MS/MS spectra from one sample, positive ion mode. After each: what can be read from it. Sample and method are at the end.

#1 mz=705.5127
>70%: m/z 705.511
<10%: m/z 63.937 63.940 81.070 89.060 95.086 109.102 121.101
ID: Small ions: 109.102 C8H13+, 95.086 C7H11+, 89.060 C4H9O2+, 81.070 C6H9+. Retention 8.5 min.

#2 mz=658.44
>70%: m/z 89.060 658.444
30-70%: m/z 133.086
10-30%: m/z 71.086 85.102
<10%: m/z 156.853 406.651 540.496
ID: Small ions: 89.060 C4H9O2+, 85.102 C6H13+, 71.086 C5H11+. Retention 8.5 min.

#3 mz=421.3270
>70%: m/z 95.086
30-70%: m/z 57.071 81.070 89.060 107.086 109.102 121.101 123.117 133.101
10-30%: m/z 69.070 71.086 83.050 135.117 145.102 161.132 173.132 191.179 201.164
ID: Small ions: 173.132 C13H17+, 161.132 C12H17+, 145.102 C11H13+, 109.102 C8H13+, 107.086 C8H11+, 95.086 C7H11+, 89.060 C4H9O2+, 83.050 C5H7O+, 81.070 C6H9+, 71.086 C5H11+, 69.070 C5H9+. Retention 8.3 min.

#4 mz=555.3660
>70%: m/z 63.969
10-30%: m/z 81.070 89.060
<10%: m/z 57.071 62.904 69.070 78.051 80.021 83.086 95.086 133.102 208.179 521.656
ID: Small ions: 95.086 C7H11+, 89.060 C4H9O2+, 83.086 C6H11+, 81.070 C6H9+, 69.070 C5H9+. Retention 8.4 min.

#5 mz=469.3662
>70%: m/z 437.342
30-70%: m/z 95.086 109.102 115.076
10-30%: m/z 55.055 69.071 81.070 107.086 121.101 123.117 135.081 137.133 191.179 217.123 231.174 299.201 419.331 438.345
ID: Small ions: 137.133 C10H17+, 135.081 C9H11O+, 115.076 C6H11O2+, 109.102 C8H13+, 107.086 C8H11+, 95.086 C7H11+, 81.070 C6H9+, 69.071 C5H9+. Retention 8.5 min.

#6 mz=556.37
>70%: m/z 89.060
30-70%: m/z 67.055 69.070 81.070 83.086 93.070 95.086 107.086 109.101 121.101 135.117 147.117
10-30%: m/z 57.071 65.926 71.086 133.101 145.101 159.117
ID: Small ions: 159.117 C12H15+, 147.117 C11H15+, 109.101 C8H13+, 107.086 C8H11+, 95.086 C7H11+, 93.070 C7H9+, 89.060 C4H9O2+, 83.086 C6H11+, 81.070 C6H9+, 69.070 C5H9+. Retention 8.4 min.

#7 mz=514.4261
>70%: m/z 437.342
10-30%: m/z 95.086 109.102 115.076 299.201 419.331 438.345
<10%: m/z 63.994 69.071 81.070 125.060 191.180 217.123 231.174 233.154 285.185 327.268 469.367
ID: Small ions: 125.060 C7H9O2+, 115.076 C6H11O2+, 109.102 C8H13+, 95.086 C7H11+, 81.070 C6H9+. Retention 8.5 min.

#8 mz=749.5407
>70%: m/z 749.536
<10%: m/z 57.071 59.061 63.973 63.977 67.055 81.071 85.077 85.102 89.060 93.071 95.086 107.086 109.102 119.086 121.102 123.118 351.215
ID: Small ions: 119.086 C9H11+, 109.102 C8H13+, 93.071 C7H9+. Retention 8.5 min.

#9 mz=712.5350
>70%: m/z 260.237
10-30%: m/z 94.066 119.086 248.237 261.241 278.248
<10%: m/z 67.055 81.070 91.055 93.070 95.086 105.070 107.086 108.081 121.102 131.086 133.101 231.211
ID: Small ions: 131.086 C10H11+, 119.086 C9H11+, 108.081 C7H10N+, 107.086 C8H11+, 105.070 C8H9+, 95.086 C7H11+, 94.066 C6H8N+, 93.070 C7H9+, 91.055 C7H7+, 81.070 C6H9+, 67.055 C5H7+. Retention 8.6 min.

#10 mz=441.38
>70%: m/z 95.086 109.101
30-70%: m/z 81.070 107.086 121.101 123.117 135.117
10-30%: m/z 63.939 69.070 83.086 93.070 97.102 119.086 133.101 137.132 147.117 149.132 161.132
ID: Small ions: 149.132 C11H17+, 147.117 C11H15+, 137.132 C10H17+, 119.086 C9H11+, 109.101 C8H13+, 107.086 C8H11+, 97.102 C7H13+, 95.086 C7H11+, 93.070 C7H9+, 83.086 C6H11+, 81.070 C6H9+, 69.070 C5H9+. Retention 8.4 min.

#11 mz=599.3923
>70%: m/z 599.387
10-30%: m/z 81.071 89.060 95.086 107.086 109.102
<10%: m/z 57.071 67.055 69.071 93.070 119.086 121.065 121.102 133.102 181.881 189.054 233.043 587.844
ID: Small ions: 121.065 C8H9O+, 119.086 C9H11+, 109.102 C8H13+, 107.086 C8H11+, 95.086 C7H11+, 93.070 C7H9+. Retention 8.3 min.

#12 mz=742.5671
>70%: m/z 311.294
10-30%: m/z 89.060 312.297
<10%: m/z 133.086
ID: Small ions: 89.060 C4H9O2+. Retention 8.3 min.

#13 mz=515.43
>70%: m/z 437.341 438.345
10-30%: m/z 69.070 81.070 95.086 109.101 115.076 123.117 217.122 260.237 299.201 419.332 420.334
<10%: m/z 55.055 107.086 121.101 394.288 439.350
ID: Small ions: 115.076 C6H11O2+, 109.101 C8H13+, 107.086 C8H11+, 95.086 C7H11+, 81.070 C6H9+, 69.070 C5H9+. Retention 8.5 min.

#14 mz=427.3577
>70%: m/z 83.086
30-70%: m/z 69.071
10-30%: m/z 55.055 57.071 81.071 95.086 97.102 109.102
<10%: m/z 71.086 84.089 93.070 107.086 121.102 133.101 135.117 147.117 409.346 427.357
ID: Small ions: 109.102 C8H13+, 107.086 C8H11+, 97.102 C7H13+, 95.086 C7H11+, 83.086 C6H11+, 81.071 C6H9+, 71.086 C5H11+. Retention 8.6 min.

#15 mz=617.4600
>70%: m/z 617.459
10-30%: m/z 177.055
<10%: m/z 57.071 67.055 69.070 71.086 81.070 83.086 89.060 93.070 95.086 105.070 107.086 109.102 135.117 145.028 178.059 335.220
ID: Small ions: 109.102 C8H13+, 107.086 C8H11+, 95.086 C7H11+, 93.070 C7H9+, 89.060 C4H9O2+, 81.070 C6H9+, 69.070 C5H9+. Retention 8.5 min.

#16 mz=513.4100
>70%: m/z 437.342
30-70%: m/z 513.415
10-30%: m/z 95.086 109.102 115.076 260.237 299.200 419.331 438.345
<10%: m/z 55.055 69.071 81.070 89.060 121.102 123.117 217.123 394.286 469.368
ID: Small ions: 115.076 C6H11O2+, 109.102 C8H13+, 95.086 C7H11+, 89.060 C4H9O2+, 81.070 C6H9+. Retention 8.5 min.

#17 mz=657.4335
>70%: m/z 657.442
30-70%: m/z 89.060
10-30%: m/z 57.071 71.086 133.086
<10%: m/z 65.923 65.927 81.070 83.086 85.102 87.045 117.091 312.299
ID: Small ions: 89.060 C4H9O2+, 85.102 C6H13+, 71.086 C5H11+. Retention 8.5 min.

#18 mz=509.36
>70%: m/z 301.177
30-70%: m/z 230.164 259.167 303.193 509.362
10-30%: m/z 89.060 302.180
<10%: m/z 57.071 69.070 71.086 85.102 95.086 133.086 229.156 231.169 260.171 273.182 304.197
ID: Small ions: 89.060 C4H9O2+, 85.102 C6H13+, 71.086 C5H11+. Retention 8.5 min.

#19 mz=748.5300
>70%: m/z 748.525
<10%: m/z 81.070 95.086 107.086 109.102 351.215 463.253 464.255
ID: Small ions: 109.102 C8H13+, 107.086 C8H11+, 95.086 C7H11+, 81.070 C6H9+. Retention 8.3 min.

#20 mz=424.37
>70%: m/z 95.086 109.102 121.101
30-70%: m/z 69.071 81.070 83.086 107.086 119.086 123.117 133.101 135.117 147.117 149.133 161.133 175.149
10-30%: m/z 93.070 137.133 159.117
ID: Small ions: 161.133 C12H17+, 159.117 C12H15+, 149.133 C11H17+, 147.117 C11H15+, 137.133 C10H17+, 119.086 C9H11+, 109.102 C8H13+, 107.086 C8H11+, 95.086 C7H11+, 93.070 C7H9+, 83.086 C6H11+, 81.070 C6H9+. Retention 8.5 min.

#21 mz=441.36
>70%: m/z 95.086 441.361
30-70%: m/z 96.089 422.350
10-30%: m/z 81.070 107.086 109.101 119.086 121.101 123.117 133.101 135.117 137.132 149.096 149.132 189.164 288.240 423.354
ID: Small ions: 149.132 C11H17+, 149.096 C10H13O+, 137.132 C10H17+, 119.086 C9H11+, 109.101 C8H13+, 107.086 C8H11+, 95.086 C7H11+, 81.070 C6H9+. Retention 8.3 min.

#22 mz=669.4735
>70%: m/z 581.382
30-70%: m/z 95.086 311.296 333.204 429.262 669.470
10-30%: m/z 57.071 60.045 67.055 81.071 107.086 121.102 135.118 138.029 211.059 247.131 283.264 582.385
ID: Small ions: 107.086 C8H11+. Retention 8.5 min.

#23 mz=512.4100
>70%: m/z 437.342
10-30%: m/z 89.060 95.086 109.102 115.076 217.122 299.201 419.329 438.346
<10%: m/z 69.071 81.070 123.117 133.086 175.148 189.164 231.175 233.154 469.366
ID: Small ions: 115.076 C6H11O2+, 109.102 C8H13+, 95.086 C7H11+, 89.060 C4H9O2+. Retention 8.5 min.

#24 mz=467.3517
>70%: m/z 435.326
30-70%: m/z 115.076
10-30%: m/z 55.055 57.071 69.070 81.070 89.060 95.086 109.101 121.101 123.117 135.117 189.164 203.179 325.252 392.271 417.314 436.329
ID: Small ions: 115.076 C6H11O2+, 109.101 C8H13+, 95.086 C7H11+, 89.060 C4H9O2+, 81.070 C6H9+, 69.070 C5H9+. Retention 8.5 min.

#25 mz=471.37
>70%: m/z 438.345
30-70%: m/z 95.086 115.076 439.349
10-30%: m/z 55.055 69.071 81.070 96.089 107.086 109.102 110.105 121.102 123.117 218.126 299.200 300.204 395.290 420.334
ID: Small ions: 115.076 C6H11O2+, 109.102 C8H13+, 107.086 C8H11+, 95.086 C7H11+, 81.070 C6H9+. Retention 8.6 min.

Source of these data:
Organism: Euphorbiaceae
Mass spectrometer: Q-Exactive Plus
Preparation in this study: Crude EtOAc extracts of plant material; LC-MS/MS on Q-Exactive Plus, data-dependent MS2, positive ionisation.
Method: Q-Exactive Plus, ddMS2, positive mode
Extract: ethyl acetate
Setting: New Caledonia
Material: plant crude extract
Dataset: New Caledonian Euphorbiaceae part2
Repository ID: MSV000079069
